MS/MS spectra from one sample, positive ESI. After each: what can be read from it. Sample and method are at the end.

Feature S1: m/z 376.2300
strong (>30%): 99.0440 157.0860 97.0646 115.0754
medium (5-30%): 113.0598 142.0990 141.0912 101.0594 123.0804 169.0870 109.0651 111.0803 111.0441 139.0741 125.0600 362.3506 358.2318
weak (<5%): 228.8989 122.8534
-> Tentative formulas, best first: C16H35NNaO7+ (88% of fragment height); C18H34NO7+ (88% of fragment height). If right, neutral C16H35NO7, [M+Na]+. If C16H35NNaO7+: peaks explained: 169.0870 C9H13O3+, 157.0860 C8H13O3+, 141.0912 C8H13O2+, 139.0741 C8H11O2+, 125.0600 C7H9O2+, 123.0804 C8H11O+, 115.0754 C6H11O2+, 113.0598 C6H9O2+, 111.0803 C7H11O+, 111.0441 C6H7O2+, 109.0651 C7H9O+, 101.0594 C5H9O2+, 99.0440 C5H7O2+, 97.0646 C6H9O+. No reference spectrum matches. tR 5.6 min.

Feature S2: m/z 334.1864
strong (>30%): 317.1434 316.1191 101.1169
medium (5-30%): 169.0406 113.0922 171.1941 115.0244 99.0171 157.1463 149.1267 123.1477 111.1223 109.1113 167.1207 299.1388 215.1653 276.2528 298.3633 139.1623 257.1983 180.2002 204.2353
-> Best ion formula, uncertain: C15H28NO7+. A better scan would help confirm this. Some main peaks are unassigned, so the spectrum may be mixed. tR 5.7 min.

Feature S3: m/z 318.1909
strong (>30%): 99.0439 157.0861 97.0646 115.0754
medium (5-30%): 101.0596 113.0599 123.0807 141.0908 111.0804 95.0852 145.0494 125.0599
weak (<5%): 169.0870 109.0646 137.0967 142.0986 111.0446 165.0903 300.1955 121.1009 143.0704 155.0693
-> Ion C15H28NO6+, likely [M+NH4]+ of C15H24O6; structure open. Confidence 0.88. tR 5.7 min.
Candidates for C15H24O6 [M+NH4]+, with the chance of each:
- 0.11 CC=COC1C(C2COC(C)(C)O2)OC2OC(C)(C)OC21
- 0.89 other
Peak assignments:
- 169.0870 C9H13O3+ (C6H15NO3 lost)
- 157.0861 C8H13O3+ (C7H15NO3 lost)
- 145.0494 C6H9O4+ (C9H19NO2 lost)
- 141.0908 C8H13O2+ (C7H15NO4 lost)
- 137.0967 C9H13O+ (C6H15NO5 lost)
- 125.0599 C7H9O2+ (C8H19NO4 lost)
- 123.0807 C8H11O+ (C7H17NO5 lost)
- 115.0754 C6H11O2+
- 113.0599 C6H9O2+
- 111.0804 C7H11O+
- 109.0646 C7H9O+
- 101.0596 C5H9O2+
- 99.0439 C5H7O2+
- 97.0646 C6H9O+
- 95.0852 C7H11+

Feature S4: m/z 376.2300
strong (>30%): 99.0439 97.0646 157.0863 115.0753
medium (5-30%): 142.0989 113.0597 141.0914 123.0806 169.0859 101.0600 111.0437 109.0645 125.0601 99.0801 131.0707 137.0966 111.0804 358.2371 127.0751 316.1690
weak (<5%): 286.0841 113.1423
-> Tentative formulas, best first: C16H35NNaO7+ (94% of fragment height); C18H34NO7+ (94% of fragment height). If right, neutral C16H35NO7, [M+Na]+. If C16H35NNaO7+: main product ions: 169.0859 C9H13O3+, 157.0863 C8H13O3+, 141.0914 C8H13O2+, 137.0966 C9H13O+, 131.0707 C6H11O3+, 127.0751 C7H11O2+, 125.0601 C7H9O2+, 123.0806 C8H11O+, 115.0753 C6H11O2+, 113.0597 C6H9O2+, 111.0804 C7H11O+, 111.0437 C6H7O2+, 109.0645 C7H9O+, 101.0600 C5H9O2+, 99.0801 C6H11O+, 99.0439 C5H7O2+, 97.0646 C6H9O+. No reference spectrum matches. tR 5.8 min.

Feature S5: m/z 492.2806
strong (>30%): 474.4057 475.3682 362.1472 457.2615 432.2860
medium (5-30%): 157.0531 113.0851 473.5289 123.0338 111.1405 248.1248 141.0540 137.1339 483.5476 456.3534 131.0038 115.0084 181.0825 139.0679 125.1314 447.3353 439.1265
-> Composition C23H42NO10+; not identified further. A better scan would help confirm this. tR 5.8 min.

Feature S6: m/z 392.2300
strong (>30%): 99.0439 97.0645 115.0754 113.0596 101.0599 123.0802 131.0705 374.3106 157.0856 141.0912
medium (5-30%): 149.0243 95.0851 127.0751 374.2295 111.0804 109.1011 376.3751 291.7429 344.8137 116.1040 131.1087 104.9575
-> Best ion formula, uncertain: C18H34NO8+. Confidence 0.64. tR 5.8 min.
Peak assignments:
- 157.0856 C8H13O3+
- 149.0243 C8H5O3+
- 141.0912 C8H13O2+
- 131.0705 C6H11O3+
- 127.0751 C7H11O2+
- 123.0802 C8H11O+
- 115.0754 C6H11O2+
- 113.0596 C6H9O2+
- 111.0804 C7H11O+
- 109.1011 C8H13+
- 101.0599 C5H9O2+
- 99.0439 C5H7O2+
- 97.0645 C6H9O+
- 95.0851 C7H11+

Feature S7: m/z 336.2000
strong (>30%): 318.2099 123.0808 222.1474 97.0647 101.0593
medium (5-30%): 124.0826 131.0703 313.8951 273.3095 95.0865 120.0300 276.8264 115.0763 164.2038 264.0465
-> Best ion formula, uncertain: C15H30NO7+. Another ion of the same compound would help confirm this. Confidence 0.60. tR 5.8 min.
Peak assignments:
- 222.1474 C13H20NO2+ (C2H10O5 lost)
- 131.0703 C6H11O3+
- 123.0808 C8H11O+
- 120.0300 C3H6NO4+
- 115.0763 C6H11O2+
- 101.0593 C5H9O2+
- 97.0647 C6H9O+
- 95.0865 C7H11+

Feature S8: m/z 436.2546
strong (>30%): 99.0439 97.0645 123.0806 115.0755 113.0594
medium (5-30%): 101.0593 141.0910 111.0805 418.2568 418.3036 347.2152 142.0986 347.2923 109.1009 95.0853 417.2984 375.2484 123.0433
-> Best ion formula, uncertain: C20H38NO9+. This spectrum alone may not be enough to confirm it. Confidence 0.54. tR 5.9 min.
Peak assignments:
- 141.0910 C8H13O2+
- 123.0806 C8H11O+
- 123.0433 C7H7O2+
- 115.0755 C6H11O2+
- 113.0594 C6H9O2+
- 111.0805 C7H11O+
- 109.1009 C8H13+
- 101.0593 C5H9O2+
- 99.0439 C5H7O2+
- 97.0645 C6H9O+
- 95.0853 C7H11+

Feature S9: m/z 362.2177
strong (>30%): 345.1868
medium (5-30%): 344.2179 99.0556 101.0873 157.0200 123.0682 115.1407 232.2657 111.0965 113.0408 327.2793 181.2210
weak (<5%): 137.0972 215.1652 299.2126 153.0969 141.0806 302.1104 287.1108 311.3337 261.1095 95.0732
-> Best ion formula, uncertain: C17H32NO7+. A better scan would help confirm this. tR 5.9 min.

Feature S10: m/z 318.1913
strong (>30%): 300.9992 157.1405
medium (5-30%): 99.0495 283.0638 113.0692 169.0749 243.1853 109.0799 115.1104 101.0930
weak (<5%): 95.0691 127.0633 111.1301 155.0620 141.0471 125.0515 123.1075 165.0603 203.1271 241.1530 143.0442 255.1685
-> Composition C15H28NO6+; not identified further. A better scan would help confirm this. Some main peaks are unassigned, so the spectrum may be mixed. tR 5.9 min.

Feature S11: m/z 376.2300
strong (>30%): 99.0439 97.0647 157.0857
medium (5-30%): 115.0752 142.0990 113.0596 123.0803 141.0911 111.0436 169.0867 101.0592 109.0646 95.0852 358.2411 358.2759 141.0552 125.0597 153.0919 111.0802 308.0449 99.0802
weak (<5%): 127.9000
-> Best ion formula, uncertain: C18H34NO7+. A better scan would help confirm this. Confidence 0.73. tR 5.9 min.
Peak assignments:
- 169.0867 C9H13O3+
- 157.0857 C8H13O3+
- 153.0919 C9H13O2+
- 141.0911 C8H13O2+
- 141.0552 C7H9O3+
- 125.0597 C7H9O2+
- 123.0803 C8H11O+
- 115.0752 C6H11O2+
- 113.0596 C6H9O2+
- 111.0802 C7H11O+
- 111.0436 C6H7O2+
- 109.0646 C7H9O+
- 101.0592 C5H9O2+
- 99.0802 C6H11O+
- 99.0439 C5H7O2+
- 97.0647 C6H9O+
- 95.0852 C7H11+

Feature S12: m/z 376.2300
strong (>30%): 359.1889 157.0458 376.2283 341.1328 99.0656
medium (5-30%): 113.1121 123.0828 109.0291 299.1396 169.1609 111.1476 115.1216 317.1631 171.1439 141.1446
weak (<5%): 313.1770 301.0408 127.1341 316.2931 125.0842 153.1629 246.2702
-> Best ion formula, uncertain: C18H34NO7+. A better scan would help confirm this. Some main peaks are unassigned, so the spectrum may be mixed. tR 5.9 min.

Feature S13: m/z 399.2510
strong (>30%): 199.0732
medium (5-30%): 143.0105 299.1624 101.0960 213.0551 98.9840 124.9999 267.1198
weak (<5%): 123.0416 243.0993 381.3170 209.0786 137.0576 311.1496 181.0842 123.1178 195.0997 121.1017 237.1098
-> [M+H]+ of C18H39O7P, probably Tri(butoxyethyl)phosphate, CCCCOCCOP(=O)(OCCOCCCC)OCCOCCCC. Confidence 0.89. tR 5.9 min.
Candidates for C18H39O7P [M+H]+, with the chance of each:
- 0.89 Tri(butoxyethyl)phosphate, CCCCOCCOP(=O)(OCCOCCCC)OCCOCCCC
- 0.11 other
Peak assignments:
- 299.1624 C12H28O6P+ (C6H12O lost)
- 243.0993 C8H20O6P+ (C10H20O lost)
- 199.0732 C6H16O5P+
- 143.0105 C2H8O5P+
- 124.9999 C2H6O4P+
- 101.0960 C6H13O+
- 98.9840 H4O4P+

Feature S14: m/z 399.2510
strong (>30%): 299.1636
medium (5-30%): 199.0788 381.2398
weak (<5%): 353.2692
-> [M+H]+ of C18H39O7P, probably Tri(butoxyethyl)phosphate, CCCCOCCOP(=O)(OCCOCCCC)OCCOCCCC. Class: Organic phosphoric acids and derivatives. A better scan would help confirm this. Confidence 0.85. tR 6.0 min.
Candidates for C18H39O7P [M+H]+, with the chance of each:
- 0.85 Tri(butoxyethyl)phosphate, CCCCOCCOP(=O)(OCCOCCCC)OCCOCCCC
- 0.15 other
Peak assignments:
- 381.2398 C18H38O6P+ (H2O lost)
- 299.1636 C12H28O6P+ (C6H12O lost)

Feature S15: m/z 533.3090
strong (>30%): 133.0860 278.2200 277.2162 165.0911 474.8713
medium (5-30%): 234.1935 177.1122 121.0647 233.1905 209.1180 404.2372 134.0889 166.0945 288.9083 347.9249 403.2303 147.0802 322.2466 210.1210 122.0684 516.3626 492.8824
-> Best ion formula, uncertain: C30H45O8+. A better scan would help confirm this. Confidence 0.73. tR 6.0 min.
Peak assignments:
- 404.2372 C27H32O3+•
- 403.2303 C20H35O8+ (C10H10 lost)
- 277.2162 C18H29O2+
- 233.1905 C16H25O+
- 209.1180 C12H17O3+
- 165.0911 C10H13O2+
- 147.0802 C10H11O+
- 121.0647 C8H9O+

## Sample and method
Mass spectrometer: LTQ Velos ETD
Run details: method: LC-MS/MS lipidomics positive mode; run type: blank
Project: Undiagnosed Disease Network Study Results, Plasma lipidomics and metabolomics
